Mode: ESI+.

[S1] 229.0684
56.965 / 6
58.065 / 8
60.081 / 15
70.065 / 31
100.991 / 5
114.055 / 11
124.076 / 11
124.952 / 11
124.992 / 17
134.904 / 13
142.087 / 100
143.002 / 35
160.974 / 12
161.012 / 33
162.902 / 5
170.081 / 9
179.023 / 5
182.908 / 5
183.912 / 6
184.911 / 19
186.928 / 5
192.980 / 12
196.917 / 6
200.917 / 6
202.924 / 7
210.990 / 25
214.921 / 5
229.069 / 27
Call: Small ions: 124.076 C7H10NO+, 70.065 C4H8N+, 58.065 C3H8N+. The spectrum may be mixed. Retention time: 1.9 min. Collision energy 32.

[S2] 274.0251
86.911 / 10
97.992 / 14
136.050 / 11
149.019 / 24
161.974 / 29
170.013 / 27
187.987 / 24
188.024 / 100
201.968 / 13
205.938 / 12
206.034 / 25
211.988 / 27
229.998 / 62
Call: Neutral losses: C3H2O3 to 188.024. The spectrum may be mixed. Retention time: 1.9 min. Collision energy 32.

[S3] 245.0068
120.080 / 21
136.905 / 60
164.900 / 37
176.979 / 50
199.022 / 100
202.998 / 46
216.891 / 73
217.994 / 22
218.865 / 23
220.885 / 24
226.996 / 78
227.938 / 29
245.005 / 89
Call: Neutral losses: H2O to 226.996. The spectrum may be mixed. Retention time: 1.9 min. Collision energy 32.

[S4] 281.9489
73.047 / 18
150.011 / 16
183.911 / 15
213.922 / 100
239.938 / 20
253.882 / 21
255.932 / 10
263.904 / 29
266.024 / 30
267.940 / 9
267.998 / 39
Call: Reads as inorganic or metal-containing ion. Estimated probability 0.65. The spectrum may be mixed. Retention time: 1.9 min. Collision energy 32.

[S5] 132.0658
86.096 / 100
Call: The ion is C5H10NO3+. A better scan would help confirm this. Much of the strong signal is not assigned to this ion. The spectrum may be mixed. Retention time: 1.9 min. Collision energy 32.

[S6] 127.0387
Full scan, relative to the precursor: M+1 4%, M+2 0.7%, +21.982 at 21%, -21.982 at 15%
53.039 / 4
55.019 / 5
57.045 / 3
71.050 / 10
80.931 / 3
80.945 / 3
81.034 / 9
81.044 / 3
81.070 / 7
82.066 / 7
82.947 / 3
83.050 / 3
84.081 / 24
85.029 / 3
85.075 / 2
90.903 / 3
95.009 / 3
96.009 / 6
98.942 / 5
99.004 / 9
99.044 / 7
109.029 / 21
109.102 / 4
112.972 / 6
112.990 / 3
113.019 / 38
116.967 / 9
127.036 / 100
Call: Neutral losses: H2O to 109.029, CO to 99.044, CH2O2 to 81.034, C2H2O3 to 53.039. Small ions: 109.029 C6H5O2+, 99.044 C5H7O2+, 96.009 C4H2NO2+, 83.050 C5H7O+, 81.044 C4H5N2+, 81.034 C5H5O+, 71.050 C4H7O+, 57.045 C2H5N2+, 53.039 C4H5+. Retention time: 2.1 min. Collision energy 32.

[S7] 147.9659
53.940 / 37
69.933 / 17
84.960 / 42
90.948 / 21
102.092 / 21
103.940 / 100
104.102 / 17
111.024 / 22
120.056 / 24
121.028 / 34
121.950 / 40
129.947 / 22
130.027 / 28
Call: Unknown. The spectrum may be mixed. Retention time: 2.1 min. Collision energy 32.

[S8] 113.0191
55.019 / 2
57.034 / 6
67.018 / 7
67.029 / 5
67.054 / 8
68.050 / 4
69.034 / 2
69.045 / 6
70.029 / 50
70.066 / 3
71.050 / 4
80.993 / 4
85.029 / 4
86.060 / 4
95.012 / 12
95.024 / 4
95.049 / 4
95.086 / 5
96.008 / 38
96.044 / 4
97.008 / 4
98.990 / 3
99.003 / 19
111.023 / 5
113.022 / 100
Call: Small ions: 67.029 C3H3N2+. The spectrum may be mixed. Retention time: 2.1 min. Collision energy 32.

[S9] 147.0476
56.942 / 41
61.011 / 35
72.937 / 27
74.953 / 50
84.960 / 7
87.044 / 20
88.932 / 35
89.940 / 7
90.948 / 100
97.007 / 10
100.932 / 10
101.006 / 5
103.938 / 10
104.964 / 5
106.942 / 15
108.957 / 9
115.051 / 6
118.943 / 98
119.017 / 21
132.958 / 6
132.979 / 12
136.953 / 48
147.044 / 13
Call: Tentative composition C6H11O2S+. This spectrum alone may not be enough to confirm it. Much of the strong signal is not assigned to this ion. The spectrum may be mixed. Retention time: 2.1 min. Collision energy 32.

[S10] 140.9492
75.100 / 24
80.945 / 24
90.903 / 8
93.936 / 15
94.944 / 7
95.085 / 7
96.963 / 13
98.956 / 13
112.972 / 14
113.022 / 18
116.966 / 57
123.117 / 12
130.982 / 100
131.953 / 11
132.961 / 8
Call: Reads as inorganic or metal-containing ion. Estimated probability 0.80. The spectrum may be mixed. Retention time: 2.1 min. Collision energy 32.

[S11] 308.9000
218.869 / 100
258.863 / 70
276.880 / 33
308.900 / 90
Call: Reads as inorganic or metal-containing ion. Estimated probability 0.80. The spectrum may be mixed. Retention time: 2.1 min. Collision energy 32.

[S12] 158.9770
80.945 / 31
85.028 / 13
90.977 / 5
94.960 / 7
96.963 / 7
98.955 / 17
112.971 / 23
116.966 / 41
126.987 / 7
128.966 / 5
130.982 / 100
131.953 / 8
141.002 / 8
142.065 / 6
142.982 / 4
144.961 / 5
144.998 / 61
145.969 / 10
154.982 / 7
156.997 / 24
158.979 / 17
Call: Reads as inorganic or metal-containing ion. Estimated probability 0.80. The spectrum may be mixed. Retention time: 2.2 min. Collision energy 32.

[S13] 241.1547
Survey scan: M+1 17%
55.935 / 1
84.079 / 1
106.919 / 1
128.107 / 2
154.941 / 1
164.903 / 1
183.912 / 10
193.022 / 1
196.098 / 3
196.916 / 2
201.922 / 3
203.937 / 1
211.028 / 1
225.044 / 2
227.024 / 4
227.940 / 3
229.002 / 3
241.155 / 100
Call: Tentative composition C12H21N2O3+. A better scan would help confirm this. Retention time: 2.3 min. Collision energy 32.

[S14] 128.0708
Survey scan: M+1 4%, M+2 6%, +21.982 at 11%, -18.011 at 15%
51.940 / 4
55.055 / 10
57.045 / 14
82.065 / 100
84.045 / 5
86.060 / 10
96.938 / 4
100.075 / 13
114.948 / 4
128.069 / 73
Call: Neutral losses: CO to 100.075, C2H2O to 86.060, CH2O2 to 82.065. Ranked ion formulas (unconfirmed): C6H10NO2+ (score 0.82, explains 66%). The first would be C6H9NO2 as [M+H]+. If C6H10NO2+: fragment formulas: 100.075 C5H10NO+, 86.060 C4H8NO+, 84.045 C4H6NO+, 82.065 C5H8N+, 55.055 C4H7+. Retention time: 2.3 min. Collision energy 32.

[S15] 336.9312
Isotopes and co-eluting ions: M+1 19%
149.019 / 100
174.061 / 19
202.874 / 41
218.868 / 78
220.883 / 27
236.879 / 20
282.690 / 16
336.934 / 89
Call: Reads as inorganic or metal-containing ion. Estimated probability 0.80. Retention time: 2.3 min. Collision energy 32.

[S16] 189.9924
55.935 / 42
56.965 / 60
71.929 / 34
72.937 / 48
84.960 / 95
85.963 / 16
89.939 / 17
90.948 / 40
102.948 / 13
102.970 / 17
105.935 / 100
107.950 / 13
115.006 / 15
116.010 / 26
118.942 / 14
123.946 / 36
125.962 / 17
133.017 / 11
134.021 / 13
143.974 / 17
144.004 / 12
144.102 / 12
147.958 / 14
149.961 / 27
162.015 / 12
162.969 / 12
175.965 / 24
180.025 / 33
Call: Reads as inorganic or metal-containing ion. Estimated probability 0.65. The spectrum may be mixed. Retention time: 2.3 min. Collision energy 32.

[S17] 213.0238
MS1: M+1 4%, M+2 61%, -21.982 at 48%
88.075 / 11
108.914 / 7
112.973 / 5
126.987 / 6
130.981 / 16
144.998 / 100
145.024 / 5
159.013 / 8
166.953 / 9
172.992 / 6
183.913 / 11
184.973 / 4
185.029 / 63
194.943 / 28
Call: Neutral losses: CO to 185.029. Retention time: 2.3 min. Collision energy 32.

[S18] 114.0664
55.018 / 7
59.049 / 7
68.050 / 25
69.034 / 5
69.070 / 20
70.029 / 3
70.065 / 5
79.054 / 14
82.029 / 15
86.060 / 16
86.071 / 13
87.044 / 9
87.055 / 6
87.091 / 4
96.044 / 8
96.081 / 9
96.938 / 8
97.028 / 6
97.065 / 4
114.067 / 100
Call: The ion is C4H8N3O+. The spectrum may be mixed. Retention time: 2.4 min. Collision energy 32.

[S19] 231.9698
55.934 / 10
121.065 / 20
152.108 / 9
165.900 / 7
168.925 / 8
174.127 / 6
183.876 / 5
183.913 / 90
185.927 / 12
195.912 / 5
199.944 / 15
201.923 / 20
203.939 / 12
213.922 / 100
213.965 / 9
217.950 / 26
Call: Reads as inorganic or metal-containing ion. Estimated probability 0.80. The spectrum may be mixed. Retention time: 2.4 min. Collision energy 32.

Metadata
Source: Homo sapiens
Mass spectrometer: Thermo Q Exactive HF-X Orbitrap
Run type: standard
Material: NIST SRM 1950 blood plasma
Run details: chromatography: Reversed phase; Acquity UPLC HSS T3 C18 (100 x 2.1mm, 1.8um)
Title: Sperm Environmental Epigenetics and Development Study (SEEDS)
